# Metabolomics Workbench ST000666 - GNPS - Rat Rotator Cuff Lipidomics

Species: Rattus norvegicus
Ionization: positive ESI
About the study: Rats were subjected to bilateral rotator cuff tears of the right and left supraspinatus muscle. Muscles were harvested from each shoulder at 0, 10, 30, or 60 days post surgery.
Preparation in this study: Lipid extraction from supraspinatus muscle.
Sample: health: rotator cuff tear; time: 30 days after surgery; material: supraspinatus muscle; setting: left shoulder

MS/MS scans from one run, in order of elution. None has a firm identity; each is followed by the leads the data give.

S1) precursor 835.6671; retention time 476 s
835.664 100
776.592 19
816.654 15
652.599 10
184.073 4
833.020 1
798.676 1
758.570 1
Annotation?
Probably SM 42:2;O2, C47H93N2O6P, as [M+Na]+.
Peak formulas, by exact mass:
  776.592 = C44H84NNaO6P+
  798.676 = C47H93NO6P+
  835.664 = C47H93N2NaO6P+ (precursor)

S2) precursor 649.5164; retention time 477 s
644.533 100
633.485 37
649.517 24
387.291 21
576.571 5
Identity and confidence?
Likely inorganic or metal-containing ion.

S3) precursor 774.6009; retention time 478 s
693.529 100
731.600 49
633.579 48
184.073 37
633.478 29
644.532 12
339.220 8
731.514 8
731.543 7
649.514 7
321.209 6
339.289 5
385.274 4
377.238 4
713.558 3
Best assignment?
Ion formula probably C43H85NO8P+. Class: Glycerophospholipids.
Peak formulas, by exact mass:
  339.289 = C21H39O3+
  385.274 = C25H37O3+
  633.579 = C41H77O4+
  644.532 = C41H73O3P+•
  649.514 = C36H74O7P+

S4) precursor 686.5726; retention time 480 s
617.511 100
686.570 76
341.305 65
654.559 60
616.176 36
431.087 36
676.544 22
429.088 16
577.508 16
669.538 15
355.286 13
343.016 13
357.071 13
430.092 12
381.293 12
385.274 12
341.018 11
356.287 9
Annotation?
Ion formula probably C43H76NO5+.

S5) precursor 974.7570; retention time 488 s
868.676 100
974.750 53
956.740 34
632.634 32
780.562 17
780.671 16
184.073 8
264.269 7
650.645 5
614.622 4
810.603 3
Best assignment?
Tentatively the lipid Hex2Cer 42:1;O2 (C54H103NO13, [M+H]+). This scan alone may not settle the call.
Peak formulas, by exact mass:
  264.269 = C18H34N+
  614.622 = C42H80NO+
  632.634 = C42H82NO2+
  650.645 = C42H84NO3+
  780.671 = C47H90NO7+
  868.676 = C46H94NO13+
  956.740 = C54H102NO12+
  974.750 = C54H104NO13+ (precursor)

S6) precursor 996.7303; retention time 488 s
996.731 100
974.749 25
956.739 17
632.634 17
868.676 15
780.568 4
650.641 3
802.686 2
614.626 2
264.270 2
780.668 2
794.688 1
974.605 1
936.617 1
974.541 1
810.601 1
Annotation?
Ion formula probably C54H103NNaO13+. This ion alone may not settle the call.
Peak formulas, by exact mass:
  264.270 = C18H34N+
  614.626 = C42H80NO+
  650.641 = C42H84NO3+
  802.686 = C48H93NNaO6+
  996.731 = C54H103NNaO13+ (precursor)

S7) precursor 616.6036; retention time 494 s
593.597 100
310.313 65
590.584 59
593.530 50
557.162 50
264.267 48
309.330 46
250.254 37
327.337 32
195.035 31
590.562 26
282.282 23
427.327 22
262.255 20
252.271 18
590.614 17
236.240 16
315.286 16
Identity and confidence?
Composition C41H78NO2+; not identified further. This scan alone may not settle the call.

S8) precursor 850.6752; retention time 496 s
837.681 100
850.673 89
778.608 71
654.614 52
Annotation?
Ion formula probably C48H93NNaO9+. This scan alone may not settle the call.
Peak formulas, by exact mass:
  654.614 = C42H81NNaO2+
  850.673 = C48H93NNaO9+ (precursor)

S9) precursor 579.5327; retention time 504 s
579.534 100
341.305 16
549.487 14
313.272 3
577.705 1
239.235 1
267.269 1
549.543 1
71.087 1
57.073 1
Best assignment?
Tentative formulas, best first: C37H71O4+, score 0.22.

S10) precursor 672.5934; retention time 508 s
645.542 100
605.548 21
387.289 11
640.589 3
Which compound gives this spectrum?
Likely inorganic or metal-containing ion.

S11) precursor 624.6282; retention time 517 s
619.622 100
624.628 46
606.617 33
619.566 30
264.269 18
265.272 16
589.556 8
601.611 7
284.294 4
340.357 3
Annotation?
Ion formula probably C40H82NO3+. Some main peaks are unassigned, so the spectrum may be mixed.

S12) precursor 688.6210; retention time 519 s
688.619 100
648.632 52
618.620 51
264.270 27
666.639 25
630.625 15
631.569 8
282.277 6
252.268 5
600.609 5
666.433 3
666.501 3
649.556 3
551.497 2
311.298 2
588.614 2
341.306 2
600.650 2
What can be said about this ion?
Ion formula probably C42H83NNaO4+.
Peak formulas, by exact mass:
  252.268 = C17H34N+
  264.270 = C18H34N+
  618.620 = C41H80NO2+
  648.632 = C42H82NO3+
  688.619 = C42H83NNaO4+ (precursor)

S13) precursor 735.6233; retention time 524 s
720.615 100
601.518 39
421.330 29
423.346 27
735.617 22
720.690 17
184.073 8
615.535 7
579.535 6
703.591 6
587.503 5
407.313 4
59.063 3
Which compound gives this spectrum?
Tentative formulas, best first: C44H83N2O6+, score 0.11.

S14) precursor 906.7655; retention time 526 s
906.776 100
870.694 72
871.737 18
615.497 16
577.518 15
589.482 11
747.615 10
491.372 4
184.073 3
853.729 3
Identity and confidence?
Ion formula probably C55H102NO8+. The selected precursor is its M+2 isotope peak.

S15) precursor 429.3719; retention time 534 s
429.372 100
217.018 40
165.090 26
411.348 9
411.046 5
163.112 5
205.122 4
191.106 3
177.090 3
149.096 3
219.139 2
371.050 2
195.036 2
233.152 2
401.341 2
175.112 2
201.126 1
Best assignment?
Composition C29H49O2+; not identified further. This scan alone may not settle the call.

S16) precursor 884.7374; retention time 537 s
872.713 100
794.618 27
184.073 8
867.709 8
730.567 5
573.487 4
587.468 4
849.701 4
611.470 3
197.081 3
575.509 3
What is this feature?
Ion formula probably C55H98NO7+. This scan alone may not settle the call. Some main peaks are unassigned, so the spectrum may be mixed.

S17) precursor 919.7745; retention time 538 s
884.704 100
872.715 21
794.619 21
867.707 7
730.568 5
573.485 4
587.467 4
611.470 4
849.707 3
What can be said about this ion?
Ion formula probably C56H104NO8+. The selected precursor is its M+1 isotope peak.

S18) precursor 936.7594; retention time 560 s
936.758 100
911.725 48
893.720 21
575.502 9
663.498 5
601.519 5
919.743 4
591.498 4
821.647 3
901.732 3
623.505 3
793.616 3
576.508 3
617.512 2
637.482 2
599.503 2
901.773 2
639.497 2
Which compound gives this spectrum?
Ion formula probably C57H103NNaO7+. This ion alone may not settle the call.

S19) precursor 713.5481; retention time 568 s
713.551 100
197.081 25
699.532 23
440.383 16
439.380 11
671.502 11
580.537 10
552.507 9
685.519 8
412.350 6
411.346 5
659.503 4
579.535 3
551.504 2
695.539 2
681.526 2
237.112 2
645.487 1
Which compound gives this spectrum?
Ion formula probably C48H73O4+. This scan alone may not settle the call.
Peak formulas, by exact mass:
  197.081 = C10H13O4+
  237.112 = C13H17O4+
  411.346 = C25H47O4+
  439.380 = C27H51O4+
  645.487 = C43H65O4+
  659.503 = C44H67O4+
  671.502 = C45H67O4+
  681.526 = C47H69O3+
  685.519 = C46H69O4+
  695.539 = C48H71O3+
  699.532 = C47H71O4+
  713.551 = C48H73O4+ (precursor)

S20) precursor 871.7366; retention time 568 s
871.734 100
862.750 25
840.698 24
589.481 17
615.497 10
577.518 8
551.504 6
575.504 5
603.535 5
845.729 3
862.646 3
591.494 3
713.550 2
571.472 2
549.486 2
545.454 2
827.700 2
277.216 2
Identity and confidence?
Ion formula probably C55H99O7+. This ion alone may not settle the call.

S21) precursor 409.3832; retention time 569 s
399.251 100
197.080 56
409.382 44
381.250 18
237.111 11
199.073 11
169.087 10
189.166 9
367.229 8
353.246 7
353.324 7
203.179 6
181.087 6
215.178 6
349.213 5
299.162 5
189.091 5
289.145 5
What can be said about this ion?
Composition C30H49+; not identified further. This scan alone may not settle the call. Some main peaks are unassigned, so the spectrum may be mixed.

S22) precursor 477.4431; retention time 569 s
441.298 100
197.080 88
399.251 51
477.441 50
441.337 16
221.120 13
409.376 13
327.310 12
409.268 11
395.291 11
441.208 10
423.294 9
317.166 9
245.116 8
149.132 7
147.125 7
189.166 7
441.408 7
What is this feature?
Small ions: 149.132 C11H17+, 147.125 C5H15N4O+.

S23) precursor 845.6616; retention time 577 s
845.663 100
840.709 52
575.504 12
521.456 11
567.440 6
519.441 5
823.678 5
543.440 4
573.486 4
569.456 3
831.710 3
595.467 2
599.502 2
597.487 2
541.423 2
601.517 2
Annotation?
Ion formula probably C53H90NaO6+.

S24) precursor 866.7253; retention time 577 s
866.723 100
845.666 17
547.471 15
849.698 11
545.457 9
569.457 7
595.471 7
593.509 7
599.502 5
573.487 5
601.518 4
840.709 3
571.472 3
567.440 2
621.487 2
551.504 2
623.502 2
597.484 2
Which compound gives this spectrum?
Composition C55H96NO6+; not identified further. Class: Glycerolipids.
Peak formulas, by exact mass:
  545.457 = C35H61O4+
  547.471 = C35H63O4+
  551.504 = C35H67O4+
  567.440 = C37H59O4+
  569.457 = C37H61O4+
  571.472 = C37H63O4+
  573.487 = C37H65O4+
  595.471 = C39H63O4+
  599.502 = C39H67O4+
  601.518 = C39H69O4+
  621.487 = C41H65O4+
  623.502 = C41H67O4+
  840.709 = C53H94NO6+
  849.698 = C55H93O6+
  866.723 = C55H96NO6+ (precursor)

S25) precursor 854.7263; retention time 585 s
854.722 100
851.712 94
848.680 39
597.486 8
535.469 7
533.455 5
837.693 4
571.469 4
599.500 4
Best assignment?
Ion formula probably C54H96NO6+. Some main peaks are unassigned, so the spectrum may be mixed.
